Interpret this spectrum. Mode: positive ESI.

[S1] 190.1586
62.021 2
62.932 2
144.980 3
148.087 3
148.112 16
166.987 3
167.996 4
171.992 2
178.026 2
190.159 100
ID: Ion formula C13H20N+; adduct and structure open. This scan alone may not settle the call. It comes off at 12.0 min.

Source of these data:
Source: Rattus norvegicus
Acquired on: Q Exactive
Method: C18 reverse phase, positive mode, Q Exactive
Material: cecum
Extract: 50% MeOH
Setting: site NY
Dataset: CMI - SEED - Cecum Metabolomics
Keywords: rat, cecum, SEED, CMI
